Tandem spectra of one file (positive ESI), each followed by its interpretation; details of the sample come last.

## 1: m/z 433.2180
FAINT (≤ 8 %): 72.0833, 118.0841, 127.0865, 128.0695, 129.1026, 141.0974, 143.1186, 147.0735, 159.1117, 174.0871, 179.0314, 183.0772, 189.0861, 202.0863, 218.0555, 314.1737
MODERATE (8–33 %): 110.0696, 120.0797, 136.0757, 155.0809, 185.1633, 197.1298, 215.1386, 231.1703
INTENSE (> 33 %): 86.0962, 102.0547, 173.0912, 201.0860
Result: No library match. No formula scored well. Fragments with one fitting formula: 136.0757 C8H10NO+, 129.1026 C6H13N2O+, 102.0547 C4H8NO2+, 86.0962 C5H12N+. Often a marker: 86.0962 (leucine or isoleucine immonium); isomers are possible. Retention 2.8 min.

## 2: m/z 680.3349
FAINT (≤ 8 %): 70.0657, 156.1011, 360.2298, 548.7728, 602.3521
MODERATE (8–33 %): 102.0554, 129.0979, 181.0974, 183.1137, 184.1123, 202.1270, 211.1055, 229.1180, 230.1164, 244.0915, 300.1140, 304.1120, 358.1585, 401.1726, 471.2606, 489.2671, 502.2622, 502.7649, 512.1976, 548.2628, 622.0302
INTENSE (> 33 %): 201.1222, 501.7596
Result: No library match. No formula scored well. Fragments with one fitting formula: 102.0554 C4H8NO2+, 70.0657 C4H8N+. Retention 2.9 min.

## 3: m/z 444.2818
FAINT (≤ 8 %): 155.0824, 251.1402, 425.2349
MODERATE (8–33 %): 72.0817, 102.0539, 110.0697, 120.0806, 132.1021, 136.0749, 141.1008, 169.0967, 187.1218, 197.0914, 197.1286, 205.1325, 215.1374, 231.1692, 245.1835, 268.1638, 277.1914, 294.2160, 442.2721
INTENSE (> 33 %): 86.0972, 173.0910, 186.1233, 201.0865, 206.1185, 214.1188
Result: C20H38N5O6+; most likely C20H37N5O6 as [M+H]+. No structure assigned. Estimated probability 0.88. Retention 3.1 min.
Assigned peaks: m/z 72.0817 C4H10N+; m/z 86.0972 C5H12N+; m/z 102.0539 C4H8NO2+; m/z 110.0697 C5H8N3+; m/z 120.0806 C8H10N+; m/z 132.1021 C6H14NO2+; m/z 136.0749 C8H10NO+; m/z 141.1008 C7H13N2O+; m/z 169.0967 C8H13N2O2+; m/z 173.0910 C7H13N2O3+; m/z 186.1233 C8H16N3O2+; m/z 187.1218 C12H15N2+; m/z 197.0914 C9H13N2O3+; m/z 197.1286 C10H17N2O2+; m/z 201.0865 C8H13N2O4+; m/z 205.1325 C12H17N2O+; m/z 214.1188 C9H16N3O3+; m/z 215.1374 C10H19N2O3+; m/z 231.1692 C11H23N2O3+; m/z 268.1638 C13H22N3O3+ loss of C7H16N2O3; m/z 277.1914 C16H25N2O2+ loss of C4H13N3O4; m/z 294.2160 C16H28N3O2+ loss of C4H10N2O4

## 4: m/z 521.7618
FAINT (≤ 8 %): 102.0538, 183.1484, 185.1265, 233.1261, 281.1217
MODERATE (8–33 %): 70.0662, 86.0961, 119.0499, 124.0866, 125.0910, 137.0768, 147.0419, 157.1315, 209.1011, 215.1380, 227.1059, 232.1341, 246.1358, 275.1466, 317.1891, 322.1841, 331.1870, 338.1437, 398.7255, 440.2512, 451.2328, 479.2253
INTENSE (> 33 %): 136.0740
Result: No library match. No formula scored well. Fragments with one fitting formula: 102.0538 C4H8NO2+, 86.0961 C5H12N+. Retention 3.1 min.

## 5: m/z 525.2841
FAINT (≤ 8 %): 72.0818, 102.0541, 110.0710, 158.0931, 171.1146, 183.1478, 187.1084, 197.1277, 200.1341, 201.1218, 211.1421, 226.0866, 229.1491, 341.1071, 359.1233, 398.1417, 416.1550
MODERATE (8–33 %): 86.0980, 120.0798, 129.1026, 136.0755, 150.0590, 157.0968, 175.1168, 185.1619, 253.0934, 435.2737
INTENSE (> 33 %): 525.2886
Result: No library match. No formula scored well. Fragments with one fitting formula: 129.1026 C6H13N2O+, 120.0798 C8H10N+, 102.0541 C4H8NO2+. Often a marker: 120.0798 (phenylalanine immonium); isomers are possible. Retention 3.2 min.

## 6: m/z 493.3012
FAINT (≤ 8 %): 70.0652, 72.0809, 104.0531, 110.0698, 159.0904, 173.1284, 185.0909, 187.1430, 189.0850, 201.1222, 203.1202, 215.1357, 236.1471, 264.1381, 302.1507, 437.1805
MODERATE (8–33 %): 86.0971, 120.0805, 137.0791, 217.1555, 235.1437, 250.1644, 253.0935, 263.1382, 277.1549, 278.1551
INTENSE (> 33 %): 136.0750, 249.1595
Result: Ion formula probably C25H41N4O6+. Another ion of the same compound would help confirm this. Estimated probability 0.77. Retention 3.3 min.
Assigned peaks: m/z 70.0652 C4H8N+; m/z 72.0809 C4H10N+; m/z 86.0971 C5H12N+; m/z 110.0698 C5H8N3+; m/z 120.0805 C8H10N+; m/z 136.0750 C8H10NO+; m/z 173.1284 C8H17N2O2+; m/z 185.0909 C8H13N2O3+; m/z 201.1222 C9H17N2O3+; m/z 217.1555 C13H19N3+•; m/z 235.1437 C13H19N2O2+; m/z 249.1595 C14H21N2O2+; m/z 263.1382 C14H19N2O3+; m/z 277.1549 C15H21N2O3+

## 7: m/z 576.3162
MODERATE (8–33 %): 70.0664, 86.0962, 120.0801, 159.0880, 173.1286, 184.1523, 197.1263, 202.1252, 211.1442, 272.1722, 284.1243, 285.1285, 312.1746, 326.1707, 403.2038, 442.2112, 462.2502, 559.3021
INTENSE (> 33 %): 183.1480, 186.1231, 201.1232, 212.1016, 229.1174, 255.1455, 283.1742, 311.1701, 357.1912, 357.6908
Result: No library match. No formula scored well. Fragments with one fitting formula: 120.0801 C8H10N+, 86.0962 C5H12N+. Often a marker: 120.0801 (phenylalanine immonium), 86.0962 (leucine or isoleucine immonium); isomers are possible. Retention 3.6 min.

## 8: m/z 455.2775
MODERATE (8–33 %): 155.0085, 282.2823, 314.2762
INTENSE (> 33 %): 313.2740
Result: Ion formula probably C21H44O8P+. Likely class: Glycerophospholipids. Estimated probability 0.62. Retention 6.4 min.
Assigned peaks: m/z 313.2740 C19H37O3+ loss of C2H7O5P
Ranked candidates for C21H43O8P [M+H]+: CCCCCCCCCCCCCC(=O)OCC(O)COP(=O)(O)OCC(O)CC: 0.08; CCCCCCCCCCCCCCCC(=O)OC(COCCO)COP(=O)(O)O: 0.06; CCCCCCCCCCCCCCCC(=O)OCC(COP(=O)(O)O)OCCO: 0.04; none of these: 0.82

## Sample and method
Source: Mus musculus
Mass spectrometer: impact
Study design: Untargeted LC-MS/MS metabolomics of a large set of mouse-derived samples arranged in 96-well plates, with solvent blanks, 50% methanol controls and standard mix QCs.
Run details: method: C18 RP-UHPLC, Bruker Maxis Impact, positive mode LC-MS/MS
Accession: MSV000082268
